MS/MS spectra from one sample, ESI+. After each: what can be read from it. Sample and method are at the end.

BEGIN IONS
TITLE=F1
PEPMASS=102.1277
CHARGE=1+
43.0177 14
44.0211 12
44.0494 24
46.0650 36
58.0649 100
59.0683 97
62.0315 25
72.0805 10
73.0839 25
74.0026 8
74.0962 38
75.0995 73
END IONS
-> Precursor loses C2H4 to 74.0962, C4H8 to 46.0650. Likely Triethylamine, CCN(CC)CC (C6H15N, [M+H]+). Much of the strong signal is not assigned to this ion. RT 7 s. Collision energy 35.

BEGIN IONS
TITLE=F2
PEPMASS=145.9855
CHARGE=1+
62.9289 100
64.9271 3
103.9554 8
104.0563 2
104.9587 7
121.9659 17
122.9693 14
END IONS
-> Likely inorganic or metal-containing ion. (p = 0.80). RT 7 s. Collision energy 35.

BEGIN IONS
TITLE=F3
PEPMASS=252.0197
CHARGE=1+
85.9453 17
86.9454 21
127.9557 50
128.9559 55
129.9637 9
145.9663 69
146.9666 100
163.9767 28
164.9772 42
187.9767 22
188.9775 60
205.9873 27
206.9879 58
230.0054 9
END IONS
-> Likely inorganic or metal-containing ion. (p = 0.80). RT 7 s. Collision energy 35.

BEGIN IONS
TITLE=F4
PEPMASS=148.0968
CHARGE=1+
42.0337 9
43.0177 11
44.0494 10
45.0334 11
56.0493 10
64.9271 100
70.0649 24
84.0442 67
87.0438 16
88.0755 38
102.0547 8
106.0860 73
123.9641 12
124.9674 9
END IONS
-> Precursor loses C2H2O to 106.0860, C2H4O2 to 88.0755. Fragment formulas: 106.0860 C4H12NO2+, 88.0755 C4H10NO+, 87.0438 C4H7O2+, 84.0442 C4H6NO+, 70.0649 C4H8N+, 45.0334 C2H5O+. Composition C6H14NO3+; not identified further. Class: Carboxylic acids and derivatives. (p = 1.00) The spectrum may be mixed. RT 8 s. Collision energy 35.

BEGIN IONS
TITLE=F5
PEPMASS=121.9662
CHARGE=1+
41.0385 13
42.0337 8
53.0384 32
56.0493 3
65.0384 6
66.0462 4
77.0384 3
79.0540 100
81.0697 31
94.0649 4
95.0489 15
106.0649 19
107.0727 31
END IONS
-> Unknown. The spectrum may be mixed. RT 8 s. Collision energy 35.

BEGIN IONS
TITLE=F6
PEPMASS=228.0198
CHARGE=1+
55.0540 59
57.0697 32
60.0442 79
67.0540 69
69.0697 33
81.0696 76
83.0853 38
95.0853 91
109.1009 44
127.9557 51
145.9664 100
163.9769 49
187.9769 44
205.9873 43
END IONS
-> No annotation. The spectrum may be mixed. RT 8 s. Collision energy 35.

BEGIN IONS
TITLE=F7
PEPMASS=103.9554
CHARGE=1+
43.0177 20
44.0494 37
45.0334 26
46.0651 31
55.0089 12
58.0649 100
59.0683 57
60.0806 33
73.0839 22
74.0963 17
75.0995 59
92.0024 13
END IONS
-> Not annotated. RT 8 s. Collision energy 35.

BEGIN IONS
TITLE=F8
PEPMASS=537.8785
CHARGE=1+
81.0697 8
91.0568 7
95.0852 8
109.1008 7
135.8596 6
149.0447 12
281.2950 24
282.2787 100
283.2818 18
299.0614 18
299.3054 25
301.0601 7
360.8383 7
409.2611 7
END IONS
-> Likely inorganic or metal-containing ion. A better scan would help confirm this. (p = 0.78). RT 9 s. Collision energy 35.

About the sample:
Sample origin: Homo sapiens
Instrument: Thermo Orbitrap Fusion Lumos Tribrid
Study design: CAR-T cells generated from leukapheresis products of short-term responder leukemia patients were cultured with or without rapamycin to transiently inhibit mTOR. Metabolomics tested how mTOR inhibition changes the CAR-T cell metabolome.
Treatment: rapamycin (mTOR inhibitor)
Material: CAR-T cells
Health: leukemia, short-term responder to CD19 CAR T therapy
Method: HILIC positive mode
Data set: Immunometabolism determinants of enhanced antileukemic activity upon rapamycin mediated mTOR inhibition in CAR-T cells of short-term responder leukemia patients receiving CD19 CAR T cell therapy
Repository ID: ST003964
